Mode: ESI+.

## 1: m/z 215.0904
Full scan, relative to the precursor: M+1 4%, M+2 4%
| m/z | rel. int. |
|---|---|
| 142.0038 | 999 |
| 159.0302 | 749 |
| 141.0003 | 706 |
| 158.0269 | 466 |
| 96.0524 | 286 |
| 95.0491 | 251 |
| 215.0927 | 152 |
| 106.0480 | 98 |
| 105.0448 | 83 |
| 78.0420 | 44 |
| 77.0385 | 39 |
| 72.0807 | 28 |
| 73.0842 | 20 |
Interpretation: Small ions: 105.0448 C6H5N2+, 95.0491 C6H7O+. No confident formula. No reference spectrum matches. RT = 0.0 min Energy setting: 30.

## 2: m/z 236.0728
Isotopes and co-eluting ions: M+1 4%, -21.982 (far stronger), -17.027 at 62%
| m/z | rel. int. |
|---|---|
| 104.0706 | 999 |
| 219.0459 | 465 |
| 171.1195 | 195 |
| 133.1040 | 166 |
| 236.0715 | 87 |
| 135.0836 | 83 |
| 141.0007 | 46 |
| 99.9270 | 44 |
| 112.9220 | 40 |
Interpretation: Losses from the precursor: NH3 to 219.0459. Small ions: 104.0706 C4H10NO2+. No confident formula. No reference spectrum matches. RT = 0.3 min Energy setting: 30.

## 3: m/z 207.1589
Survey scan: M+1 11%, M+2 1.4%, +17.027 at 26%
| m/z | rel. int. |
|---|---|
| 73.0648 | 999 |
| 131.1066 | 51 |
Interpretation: C10H23O4+; most likely C10H22O4 as [M+H]+. No structure assigned. Likely class: Organooxygen compounds. Confidence 0.99. RT = 0.5 min Energy setting: 30.
Fragment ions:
73.0648 C4H9O+ (loss of C6H14O3)
131.1066 C7H15O2+ (loss of C3H8O2)
Candidates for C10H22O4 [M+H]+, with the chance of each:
COCC(C)OCC(C)OCC(C)O (0.44)
2-[2-(2-methoxypropoxy)propoxy]propan-1-ol, COC(C)COC(C)COC(C)CO (0.04)
none of these (0.52)

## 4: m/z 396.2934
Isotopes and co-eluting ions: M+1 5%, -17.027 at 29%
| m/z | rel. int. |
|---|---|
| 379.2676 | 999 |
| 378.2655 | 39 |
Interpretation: Ion formula probably C23H40NO4+. What was isolated is the M+2 isotope of that ion. RT = 0.6 min Energy setting: 30.

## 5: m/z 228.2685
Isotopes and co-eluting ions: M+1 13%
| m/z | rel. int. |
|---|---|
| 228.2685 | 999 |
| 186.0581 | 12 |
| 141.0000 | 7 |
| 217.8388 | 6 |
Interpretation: Ion formula probably C15H34N+. RT = 0.7 min Energy setting: 30.

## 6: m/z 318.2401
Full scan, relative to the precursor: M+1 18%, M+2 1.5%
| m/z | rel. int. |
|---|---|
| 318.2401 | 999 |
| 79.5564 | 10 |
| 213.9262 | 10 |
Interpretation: Ion formula probably C18H33NNaO2+. Another ion of the same compound would help confirm this. RT = 0.7 min Energy setting: 30.

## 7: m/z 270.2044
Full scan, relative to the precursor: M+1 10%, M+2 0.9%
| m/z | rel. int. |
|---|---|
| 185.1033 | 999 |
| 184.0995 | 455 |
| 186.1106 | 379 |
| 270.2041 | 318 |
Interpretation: Composition C18H25N2+; not identified further. What was isolated is the M+1 isotope of that ion. RT = 1.1 min Energy setting: 30.

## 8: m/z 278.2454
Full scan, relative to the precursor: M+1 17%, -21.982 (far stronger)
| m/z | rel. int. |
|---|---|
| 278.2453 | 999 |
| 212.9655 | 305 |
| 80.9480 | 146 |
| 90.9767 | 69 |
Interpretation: Composition C16H33NNaO+; not identified further. Another ion of the same compound would help confirm this. RT = 2.2 min Energy setting: 30.

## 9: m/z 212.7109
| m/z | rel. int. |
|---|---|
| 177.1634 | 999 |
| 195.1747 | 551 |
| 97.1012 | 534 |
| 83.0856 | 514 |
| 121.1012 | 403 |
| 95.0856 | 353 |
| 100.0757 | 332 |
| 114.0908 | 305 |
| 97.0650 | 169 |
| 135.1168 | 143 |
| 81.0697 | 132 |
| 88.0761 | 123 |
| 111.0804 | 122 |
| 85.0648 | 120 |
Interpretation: No confident formula. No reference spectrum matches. RT = 2.5 min Energy setting: 30.

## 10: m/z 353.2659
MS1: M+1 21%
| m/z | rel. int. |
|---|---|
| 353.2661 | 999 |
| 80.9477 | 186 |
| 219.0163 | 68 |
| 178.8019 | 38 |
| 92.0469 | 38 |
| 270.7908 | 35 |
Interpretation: Composition C19H38NaO4+; not identified further. Another ion of the same compound would help confirm this. RT = 2.5 min Energy setting: 30.

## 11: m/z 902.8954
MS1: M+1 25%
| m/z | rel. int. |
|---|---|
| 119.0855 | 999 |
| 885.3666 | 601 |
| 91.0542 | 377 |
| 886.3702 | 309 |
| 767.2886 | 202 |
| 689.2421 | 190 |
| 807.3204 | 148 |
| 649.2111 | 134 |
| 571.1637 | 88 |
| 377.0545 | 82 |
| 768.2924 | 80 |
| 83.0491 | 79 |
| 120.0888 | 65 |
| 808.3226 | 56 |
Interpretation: Small ions: 119.0855 C9H11+, 91.0542 C7H7+, 83.0491 C5H7O+. Commonly read as 91.0542 (benzyl or tropylium), though other structures fit. No confident formula. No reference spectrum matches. RT = 3.3 min Energy setting: 30.

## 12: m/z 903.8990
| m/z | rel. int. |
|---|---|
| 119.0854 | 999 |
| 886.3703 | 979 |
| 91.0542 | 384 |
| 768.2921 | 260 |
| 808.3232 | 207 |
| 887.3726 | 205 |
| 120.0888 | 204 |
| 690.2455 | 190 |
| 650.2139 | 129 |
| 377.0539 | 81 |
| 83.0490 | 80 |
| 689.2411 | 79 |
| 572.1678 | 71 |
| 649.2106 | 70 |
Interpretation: Small ions: 119.0854 C9H11+, 91.0542 C7H7+, 83.0490 C5H7O+. Commonly read as 91.0542 (benzyl or tropylium), though other structures fit. No confident formula. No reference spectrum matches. RT = 3.4 min Energy setting: 30.

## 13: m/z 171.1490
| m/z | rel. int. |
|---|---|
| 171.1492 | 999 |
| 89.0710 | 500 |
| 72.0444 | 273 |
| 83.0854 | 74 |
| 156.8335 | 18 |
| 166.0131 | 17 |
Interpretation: C9H19N2O+; most likely C9H18N2O as [M+H]+. No structure assigned. Confidence 0.90. RT = 3.8 min Energy setting: 30.
Fragment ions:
72.0444 C3H6NO+ (loss of C6H13N)
83.0854 C6H11+ (loss of C3H8N2O)
89.0710 C3H9N2O+ (loss of C6H10)
171.1492 C9H19N2O+ (precursor)
Candidates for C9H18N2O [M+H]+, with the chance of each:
3-Cyclohexyl-1,1-dimethylurea, CN(C)C(=O)NC1CCCCC1 (0.14)
none of these (0.86)

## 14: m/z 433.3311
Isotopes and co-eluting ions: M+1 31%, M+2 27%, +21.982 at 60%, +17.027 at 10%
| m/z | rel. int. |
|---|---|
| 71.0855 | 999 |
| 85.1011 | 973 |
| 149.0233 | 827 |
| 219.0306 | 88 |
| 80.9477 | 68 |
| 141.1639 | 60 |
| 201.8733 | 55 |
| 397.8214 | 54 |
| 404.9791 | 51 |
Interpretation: C27H45O4+; most likely C27H44O4 as [M+H]+. No structure assigned. Likely class: Benzene and substituted derivatives. Confidence 0.89. RT = 4.0 min Energy setting: 30.
Fragment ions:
71.0855 C5H11+
85.1011 C6H13+
141.1639 C10H21+
149.0233 C8H5O3+
Candidates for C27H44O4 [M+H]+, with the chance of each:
CC(C)CCCCCCCOC(=O)c1ccccc1C(=O)OCCCCCCC(C)C (0.14)
2-O-decyl 1-O-nonyl benzene-1,2-dicarboxylate, CCCCCCCCCCOC(=O)c1ccccc1C(=O)OCCCCCCCCC (0.09)
none of these (0.77)

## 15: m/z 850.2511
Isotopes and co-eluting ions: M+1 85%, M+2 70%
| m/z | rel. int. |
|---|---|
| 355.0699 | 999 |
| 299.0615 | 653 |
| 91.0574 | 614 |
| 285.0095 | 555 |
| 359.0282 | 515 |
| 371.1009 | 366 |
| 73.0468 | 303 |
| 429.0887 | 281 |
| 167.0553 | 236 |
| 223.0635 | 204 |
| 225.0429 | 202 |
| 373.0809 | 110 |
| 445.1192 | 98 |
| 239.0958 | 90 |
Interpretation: Reads as siloxane background ion. Confidence 0.95. RT = 4.5 min Energy setting: 30.

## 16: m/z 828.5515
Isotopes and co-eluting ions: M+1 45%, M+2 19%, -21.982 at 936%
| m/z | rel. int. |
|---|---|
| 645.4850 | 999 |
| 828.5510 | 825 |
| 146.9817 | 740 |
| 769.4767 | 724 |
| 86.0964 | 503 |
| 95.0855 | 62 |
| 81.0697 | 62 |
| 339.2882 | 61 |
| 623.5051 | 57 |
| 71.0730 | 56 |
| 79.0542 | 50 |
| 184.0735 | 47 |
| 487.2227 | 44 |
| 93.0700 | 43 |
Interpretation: C46H80NNaO8P+; most likely C46H80NO8P as [M+Na]+. No structure assigned. Likely class: Glycerophospholipids. Confidence 0.81. RT = 4.6 min Energy setting: 30.
Fragment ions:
79.0542 C6H7+
81.0697 C6H9+
86.0964 C5H12N+
93.0700 C7H9+
95.0855 C7H11+
146.9817 C2H5NaO4P+
487.2227 C25H37NaO6P+
769.4767 C43H71NaO8P+ (loss of C3H9N)
828.5510 C46H80NNaO8P+ (precursor)

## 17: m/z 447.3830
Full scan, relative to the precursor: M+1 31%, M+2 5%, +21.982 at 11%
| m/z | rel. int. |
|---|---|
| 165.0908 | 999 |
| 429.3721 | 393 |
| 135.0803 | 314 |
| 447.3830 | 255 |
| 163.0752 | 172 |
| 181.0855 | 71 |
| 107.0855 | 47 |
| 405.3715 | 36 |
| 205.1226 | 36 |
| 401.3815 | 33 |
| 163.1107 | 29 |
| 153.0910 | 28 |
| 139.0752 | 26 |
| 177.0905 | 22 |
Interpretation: Tentatively Tocopherylquinone, CC1=C(C)C(=O)C(CCC(C)(O)CCCC(C)CCCC(C)CCCC(C)C)=C(C)C1=O or a related isomer (C29H50O3, [M+H]+). Likely class: Prenol lipids. Confidence 0.51. RT = 4.6 min Energy setting: 30.
Fragment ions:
107.0855 C8H11+
135.0803 C9H11O+
163.0752 C10H11O2+
165.0908 C10H13O2+
181.0855 C10H13O3+
429.3721 C29H49O2+ (loss of H2O)
447.3830 C29H51O3+ (precursor)
Candidates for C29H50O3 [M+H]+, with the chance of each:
Tocopherylquinone, CC1=C(C)C(=O)C(CCC(C)(O)CCCC(C)CCCC(C)CCCC(C)C)=C(C)C1=O (0.51)
CC1=C(C)C(=O)C2(CCC(C)CCCC(C)CCCC(C)CCCC(C)C)OC2(C)C1=O (0.06)
CC1=C(C)C2=C(CCC(C)(CCCC(C)CCCC(C)CCCC(C)C)O2)C(C)(O)C1=O (0.06)
Cc1c(O)c(C)c2c(c1CO)OC(C)(CCCC(C)CCCC(C)CCCC(C)C)CC2 (0.05)
CC1=C(C)C(C)(O)C(=O)C2=C1OC(C)(CCCC(C)CCCC(C)CCCC(C)C)CC2 (0.04)
none of these (0.28)

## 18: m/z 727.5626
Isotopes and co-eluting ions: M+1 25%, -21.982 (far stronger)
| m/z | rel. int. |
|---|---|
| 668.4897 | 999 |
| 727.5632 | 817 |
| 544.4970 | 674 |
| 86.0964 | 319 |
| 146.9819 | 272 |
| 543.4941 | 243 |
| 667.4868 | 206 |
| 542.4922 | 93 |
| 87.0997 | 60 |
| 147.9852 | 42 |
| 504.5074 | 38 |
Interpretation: Losses from the precursor: C3H9N to 668.4897. Small ions: 86.0964 C5H12N+. No confident formula. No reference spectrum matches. RT = 4.7 min Energy setting: 30.

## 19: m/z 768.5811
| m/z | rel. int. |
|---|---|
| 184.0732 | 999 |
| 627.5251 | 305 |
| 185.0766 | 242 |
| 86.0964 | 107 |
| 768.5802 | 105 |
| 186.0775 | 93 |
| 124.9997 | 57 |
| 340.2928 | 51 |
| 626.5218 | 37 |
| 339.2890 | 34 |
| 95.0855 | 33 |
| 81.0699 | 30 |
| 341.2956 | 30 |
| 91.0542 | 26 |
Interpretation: Ion formula probably C44H81NO7P+. What was isolated is the M+2 isotope of that ion. Confidence 0.84. The spectrum may be mixed. RT = 5.1 min Energy setting: 30.

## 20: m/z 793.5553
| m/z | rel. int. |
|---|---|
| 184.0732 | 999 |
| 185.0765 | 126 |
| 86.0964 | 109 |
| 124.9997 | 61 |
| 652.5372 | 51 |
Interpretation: Composition C45H79NO8P+; not identified further. Likely class: Glycerophospholipids. What was isolated is the M+1 isotope of that ion. Confidence 0.91. The spectrum may be mixed. RT = 5.1 min Energy setting: 30.

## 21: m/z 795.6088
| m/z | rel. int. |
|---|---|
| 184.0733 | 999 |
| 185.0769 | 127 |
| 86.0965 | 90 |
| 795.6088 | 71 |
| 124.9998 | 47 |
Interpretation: Likely the lipid PC O-38:5 (C46H84NO7P, [M+H]+). What was isolated is the M+1 isotope of that ion. Confidence 0.90. RT = 5.4 min Energy setting: 30.

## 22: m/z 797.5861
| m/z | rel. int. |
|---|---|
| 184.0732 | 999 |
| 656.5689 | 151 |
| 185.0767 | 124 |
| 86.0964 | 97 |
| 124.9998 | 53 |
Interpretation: Composition C45H83NO8P+; not identified further. Likely class: Glycerophospholipids. What was isolated is the M+1 isotope of that ion. Confidence 0.93. The spectrum may be mixed. RT = 6.0 min Energy setting: 30.

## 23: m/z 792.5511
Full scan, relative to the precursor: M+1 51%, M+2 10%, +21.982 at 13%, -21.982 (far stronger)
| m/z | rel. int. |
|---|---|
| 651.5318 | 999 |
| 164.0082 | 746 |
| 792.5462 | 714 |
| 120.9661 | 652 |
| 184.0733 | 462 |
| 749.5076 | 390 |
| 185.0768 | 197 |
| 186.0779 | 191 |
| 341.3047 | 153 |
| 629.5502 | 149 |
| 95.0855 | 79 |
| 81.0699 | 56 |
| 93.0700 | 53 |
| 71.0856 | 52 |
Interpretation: Losses from the precursor: C2H8NO4P to 651.5318. Small ions: 95.0855 C7H11+, 93.0700 C7H9+, 81.0699 C6H9+, 71.0856 C5H11+. No confident formula. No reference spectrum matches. RT = 6.1 min Energy setting: 30.

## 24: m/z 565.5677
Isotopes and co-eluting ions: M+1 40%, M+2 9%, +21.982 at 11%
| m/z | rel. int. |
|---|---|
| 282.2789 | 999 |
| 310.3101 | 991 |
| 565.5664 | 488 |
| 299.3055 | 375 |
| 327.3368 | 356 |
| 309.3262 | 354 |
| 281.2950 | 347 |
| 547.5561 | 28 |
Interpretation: [M+H]+ of C36H72N2O2; probably N-[2-(hexadecanoylamino)ethyl]octadecanamide, CCCCCCCCCCCCCCCCCC(=O)NCCNC(=O)CCCCCCCCCCCCCCC or a near isomer. Likely class: Fatty Acyls. Confidence 0.73. RT = 6.4 min Energy setting: 30.
Fragment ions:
281.2950 C18H37N2+
282.2789 C18H36NO+
299.3055 C18H39N2O+
309.3262 C20H41N2+
310.3101 C20H40NO+
327.3368 C20H43N2O+
565.5664 C36H73N2O2+ (precursor)
Candidates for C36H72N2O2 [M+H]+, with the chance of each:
N-[2-(hexadecanoylamino)ethyl]octadecanamide, CCCCCCCCCCCCCCCCCC(=O)NCCNC(=O)CCCCCCCCCCCCCCC (0.73)
none of these (0.27)

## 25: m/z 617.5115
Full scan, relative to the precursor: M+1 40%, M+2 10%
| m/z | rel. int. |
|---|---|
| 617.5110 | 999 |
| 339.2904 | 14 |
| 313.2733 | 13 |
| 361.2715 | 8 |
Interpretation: Composition C37H70NaO5+; not identified further. Likely class: Glycerolipids. Confidence 1.00. RT = 6.8 min Energy setting: 30.
Fragment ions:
313.2733 C19H37O3+
361.2715 C21H38NaO3+
617.5110 C37H70NaO5+ (precursor)

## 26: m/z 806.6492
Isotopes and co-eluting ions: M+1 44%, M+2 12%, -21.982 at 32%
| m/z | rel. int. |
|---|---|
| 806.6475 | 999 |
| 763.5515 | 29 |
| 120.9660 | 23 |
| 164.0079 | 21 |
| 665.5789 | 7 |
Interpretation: Ion formula probably C46H89NNaO8+. Another ion of the same compound would help confirm this. RT = 6.9 min Energy setting: 30.

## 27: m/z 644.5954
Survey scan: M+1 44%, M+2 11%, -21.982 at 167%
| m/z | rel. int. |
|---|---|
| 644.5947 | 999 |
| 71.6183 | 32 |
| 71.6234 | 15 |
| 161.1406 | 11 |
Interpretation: Composition C40H79NNaO3+; not identified further. Another ion of the same compound would help confirm this. RT = 7.5 min Energy setting: 30.

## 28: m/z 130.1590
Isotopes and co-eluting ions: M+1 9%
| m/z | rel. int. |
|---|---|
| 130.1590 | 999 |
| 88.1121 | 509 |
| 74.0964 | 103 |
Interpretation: Composition C8H20N+; not identified further. Likely class: Organonitrogen compounds. Confidence 1.00. RT = 7.6 min Energy setting: 30.
Fragment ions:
74.0964 C4H12N+ (loss of C4H8)
88.1121 C5H14N+ (loss of C3H6)
130.1590 C8H20N+ (precursor)

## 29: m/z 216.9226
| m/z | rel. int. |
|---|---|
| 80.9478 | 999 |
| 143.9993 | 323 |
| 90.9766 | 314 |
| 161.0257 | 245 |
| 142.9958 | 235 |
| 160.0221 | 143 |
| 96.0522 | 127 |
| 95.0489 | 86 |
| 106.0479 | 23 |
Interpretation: Reads as salt cluster ion (C2O2ClF3Na3+). Confidence 0.97. The spectrum may be mixed. RT = 8.0 min Energy setting: 30.

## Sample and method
Species: Homo sapiens
Mass spectrometer: Thermo Q Exactive HF hybrid Orbitrap
Mass range: lowmz
Material: iPSC-derived cardiomyocytes
Treatment: fatty acid supplementation
Method: reversed phase C18, positive mode
Genotype: HADHA mutant
Time: 6 days
Data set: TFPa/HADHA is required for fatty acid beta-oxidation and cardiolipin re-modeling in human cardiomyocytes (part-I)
